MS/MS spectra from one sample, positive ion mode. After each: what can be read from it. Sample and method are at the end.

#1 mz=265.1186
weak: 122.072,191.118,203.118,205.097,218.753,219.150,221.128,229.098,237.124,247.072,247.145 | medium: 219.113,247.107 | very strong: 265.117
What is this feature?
Neutral losses: CO to 237.124, 2 H2O to 229.098, CH2O2 to 219.113, C2H2O3 to 191.118. Fragments with one fitting formula: 122.072 C6H8N3+. Elutes at 97 s.

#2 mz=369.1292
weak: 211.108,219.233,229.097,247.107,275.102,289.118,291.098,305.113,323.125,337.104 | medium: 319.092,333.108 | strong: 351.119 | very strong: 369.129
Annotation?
Neutral losses: H2O to 351.119, 2 H2O to 333.108, CH2O2 to 323.125. Main product ions: 351.119 C16H19N2O7+, 319.092 C15H15N2O6+. Ion C16H21N2O8+, likely [M+H]+ of C16H20N2O8; structure open. Elutes at 115 s.

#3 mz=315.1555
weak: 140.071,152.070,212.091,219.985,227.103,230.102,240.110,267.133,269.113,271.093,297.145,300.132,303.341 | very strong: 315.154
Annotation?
Neutral losses: H2O to 297.145, C2H6O to 269.113. Tentative formulas, best first: C14H23N2O6+ (50% of fragment height). The first would be C14H22N2O6 as [M+H]+. Assuming C14H23N2O6+: peaks explained: 297.145 C14H21N2O5+, 271.093 C11H15N2O6+, 269.113 C12H17N2O5+, 227.103 C10H15N2O4+. Elutes at 83 s.

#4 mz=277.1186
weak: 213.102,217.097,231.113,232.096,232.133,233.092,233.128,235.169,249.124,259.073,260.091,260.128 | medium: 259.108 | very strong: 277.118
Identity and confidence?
Probably not a sample metabolite as such: calcium adduct ion, CaC11H22N2O2Na+. Elutes at 88 s.

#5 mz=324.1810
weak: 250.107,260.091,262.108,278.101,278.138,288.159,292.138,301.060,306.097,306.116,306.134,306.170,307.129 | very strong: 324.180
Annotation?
No confident match or formula. Elutes at 94 s.

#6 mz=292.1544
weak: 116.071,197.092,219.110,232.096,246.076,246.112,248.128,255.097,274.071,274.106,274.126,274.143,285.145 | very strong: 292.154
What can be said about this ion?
Neutral losses: C2H6O to 246.112. Ion C16H22NO4+, likely [M+H]+ of C16H21NO4; structure open. Elutes at 111 s.

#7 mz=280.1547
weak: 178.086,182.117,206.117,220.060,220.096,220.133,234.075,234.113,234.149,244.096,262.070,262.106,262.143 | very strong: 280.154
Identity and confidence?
Neutral losses: CH2O2 to 234.149, C2H6O to 234.113. Ion formula C15H22NO4+; adduct and structure open. A better scan would help confirm this. Elutes at 107 s.

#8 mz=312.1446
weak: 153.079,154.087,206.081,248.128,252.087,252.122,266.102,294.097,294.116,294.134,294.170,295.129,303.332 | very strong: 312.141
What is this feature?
Fragments with one fitting formula: 154.087 C8H12NO2+. Elutes at 92 s.

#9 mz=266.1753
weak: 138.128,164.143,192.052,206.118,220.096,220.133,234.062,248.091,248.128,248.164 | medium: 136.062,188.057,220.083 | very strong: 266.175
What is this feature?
Ion formula probably C15H24NO3+. The call may need more than this one scan. Elutes at 113 s.

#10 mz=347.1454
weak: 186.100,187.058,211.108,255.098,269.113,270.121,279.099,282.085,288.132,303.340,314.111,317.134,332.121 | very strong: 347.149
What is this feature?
Tentative formulas, best first: C14H23N2O8+ (65% of fragment height). The first would be C14H22N2O8 as [M+H]+. Assuming C14H23N2O8+: fragments: 317.134 C13H21N2O7+, 255.098 C11H15N2O5+, 211.108 C10H15N2O3+. Elutes at 77 s.

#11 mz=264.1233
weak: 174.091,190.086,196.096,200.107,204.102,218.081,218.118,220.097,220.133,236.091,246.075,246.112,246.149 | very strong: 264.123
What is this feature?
Neutral losses: CO2 to 220.133, CH2O2 to 218.118, C2H6O to 218.081, C2H4O2 to 204.102. Fragment formulas: 218.118 C13H16NO2+, 190.086 C11H12NO2+. Ion formula C14H18NO4+; adduct and structure open. Elutes at 98 s.

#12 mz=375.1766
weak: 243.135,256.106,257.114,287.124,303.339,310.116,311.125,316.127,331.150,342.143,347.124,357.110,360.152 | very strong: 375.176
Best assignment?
Neutral losses: C5H8O4 to 243.135. Peaks explained: 311.125 C14H19N2O6+, 287.124 C12H19N2O6+, 257.114 C11H17N2O5+, 243.135 C11H19N2O4+. Ion C16H27N2O8+, likely [M+H]+ of C16H26N2O8; structure open. Elutes at 90 s.

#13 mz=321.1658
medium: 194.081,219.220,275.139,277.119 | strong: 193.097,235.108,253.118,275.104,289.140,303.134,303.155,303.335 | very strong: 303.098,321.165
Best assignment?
Neutral losses: H2O to 303.155, CH4O to 289.140. Ion formula C13H25N2O7+; adduct and structure open. A better scan would help confirm this. Elutes at 76 s.

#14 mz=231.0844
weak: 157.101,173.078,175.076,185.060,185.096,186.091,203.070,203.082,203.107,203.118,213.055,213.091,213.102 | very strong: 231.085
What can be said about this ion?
Fragments with one fitting formula: 157.101 C12H13+. Elutes at 104 s.

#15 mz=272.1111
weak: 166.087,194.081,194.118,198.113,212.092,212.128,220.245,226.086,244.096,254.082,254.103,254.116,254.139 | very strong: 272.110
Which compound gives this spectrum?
No annotation. Elutes at 95 s.

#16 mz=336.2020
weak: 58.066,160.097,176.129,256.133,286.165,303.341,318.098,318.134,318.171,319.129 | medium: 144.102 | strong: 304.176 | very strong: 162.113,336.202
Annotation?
Neutral losses: CH4O to 304.176. Peaks explained: 304.176 C14H26NO6+, 162.113 C7H16NO3+, 160.097 C7H14NO3+, 144.102 C7H14NO2+. Ion formula probably C15H30NO7+. Elutes at 107 s.

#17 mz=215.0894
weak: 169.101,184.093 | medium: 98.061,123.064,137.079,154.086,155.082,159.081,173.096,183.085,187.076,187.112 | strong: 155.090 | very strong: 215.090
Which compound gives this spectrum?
Fragments with one fitting formula: 169.101 C13H13+, 155.082 C7H11N2O2+, 98.061 C5H8NO+. Elutes at 75 s.

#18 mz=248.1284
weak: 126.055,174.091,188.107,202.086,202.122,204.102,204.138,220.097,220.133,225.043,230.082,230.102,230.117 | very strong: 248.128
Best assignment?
Neutral losses: C2H4 to 220.097, CO2 to 204.138, C2H6O to 202.086, C2H4O2 to 188.107. Main product ions: 220.097 C12H14NO3+, 204.102 C12H14NO2+, 202.086 C12H12NO2+, 188.107 C12H14NO+. Ion formula C14H18NO3+; adduct and structure open. Elutes at 88 s.

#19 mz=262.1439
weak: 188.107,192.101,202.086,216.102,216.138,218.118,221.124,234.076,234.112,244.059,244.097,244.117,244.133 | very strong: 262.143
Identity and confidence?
Neutral losses: C2H4 to 234.112, C2H6O to 216.102. Ion formula C15H20NO3+; adduct and structure open. This ion alone may not settle the call. Elutes at 99 s.

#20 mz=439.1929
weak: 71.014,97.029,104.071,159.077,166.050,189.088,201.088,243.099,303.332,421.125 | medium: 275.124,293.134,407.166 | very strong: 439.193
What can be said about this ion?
Fragments with one fitting formula: 159.077 C6H11N2O3+, 104.071 C4H10NO2+, 71.014 C3H3O2+. Tentative formulas, best first: C17H31N2O11+ (86% of fragment height). Elutes at 89 s.

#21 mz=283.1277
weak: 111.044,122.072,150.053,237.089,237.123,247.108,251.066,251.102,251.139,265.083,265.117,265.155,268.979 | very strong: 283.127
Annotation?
Neutral losses: H2O to 265.117, CH4O to 251.102, 2 H2O to 247.108, CH2O2 to 237.123. Fragments with one fitting formula: 122.072 C6H8N3+, 111.044 C6H7O2+. Elutes at 87 s.

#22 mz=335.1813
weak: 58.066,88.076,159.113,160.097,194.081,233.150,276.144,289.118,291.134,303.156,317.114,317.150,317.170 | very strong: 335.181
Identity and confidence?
Neutral losses: H2O to 317.170, CH4O to 303.156. Fragments: 303.156 C13H23N2O6+, 233.150 C10H21N2O4+, 160.097 C7H14NO3+. Ion formula probably C14H27N2O7+. Elutes at 76 s.

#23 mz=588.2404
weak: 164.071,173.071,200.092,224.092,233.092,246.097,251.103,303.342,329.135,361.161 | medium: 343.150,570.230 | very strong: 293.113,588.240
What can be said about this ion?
Neutral losses: H2O to 570.230. Tentative formulas, best first: C25H38N3O13+ (84% of fragment height). Elutes at 91 s.

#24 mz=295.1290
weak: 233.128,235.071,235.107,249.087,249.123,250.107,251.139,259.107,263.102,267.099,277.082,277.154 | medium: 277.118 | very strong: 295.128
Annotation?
Neutral losses: H2O to 277.118, CH2O2 to 249.123, C2H6O to 249.087. Fragment formulas: 277.118 C14H17N2O4+, 267.099 C12H15N2O5+, 249.087 C12H13N2O4+. Ion formula C14H19N2O5+; adduct and structure open. Elutes at 99 s.

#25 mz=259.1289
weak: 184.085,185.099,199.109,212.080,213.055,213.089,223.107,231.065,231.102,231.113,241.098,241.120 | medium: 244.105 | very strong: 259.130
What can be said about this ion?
Neutral losses: H2O to 241.120, 2 H2O to 223.107, C2H6O to 213.089. Ion formula probably C11H19N2O5+. A better scan would help confirm this. Elutes at 102 s.

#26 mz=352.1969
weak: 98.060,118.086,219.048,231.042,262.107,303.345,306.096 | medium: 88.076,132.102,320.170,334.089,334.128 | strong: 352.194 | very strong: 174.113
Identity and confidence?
Fragments: 174.113 C8H16NO3+, 132.102 C6H14NO2+, 118.086 C5H12NO2+, 88.076 C4H10NO+. Ion C15H30NO8+, likely [M+H]+ of C15H29NO8; structure open. Elutes at 102 s.

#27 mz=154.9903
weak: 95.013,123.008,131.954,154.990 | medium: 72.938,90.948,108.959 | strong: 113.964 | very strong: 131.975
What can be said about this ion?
Likely inorganic or metal-containing ion. Elutes at 108 s.

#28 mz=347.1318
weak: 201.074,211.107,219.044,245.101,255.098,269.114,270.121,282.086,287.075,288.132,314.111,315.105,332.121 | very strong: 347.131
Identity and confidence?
Neutral losses: C6H10O4 to 201.074. Elutes at 80 s.

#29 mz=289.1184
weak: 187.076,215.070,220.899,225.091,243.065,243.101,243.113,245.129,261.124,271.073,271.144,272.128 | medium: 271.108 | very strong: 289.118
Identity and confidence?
Neutral losses: H2O to 271.108. Ion C15H17N2O4+, likely [M+H]+ of C15H16N2O4; structure open. Elutes at 102 s.

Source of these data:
Listed for the study as a whole: Synechococcus, environmental samples
Mass spectrometer: Orbitrap QExactive HF
Study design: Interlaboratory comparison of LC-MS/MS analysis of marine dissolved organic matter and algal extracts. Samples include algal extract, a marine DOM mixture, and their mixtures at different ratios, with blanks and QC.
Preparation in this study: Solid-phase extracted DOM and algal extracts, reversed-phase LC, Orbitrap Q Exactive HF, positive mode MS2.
Material: marine DOM
Title: DOM Interlab-LCMS 2021 - lab15
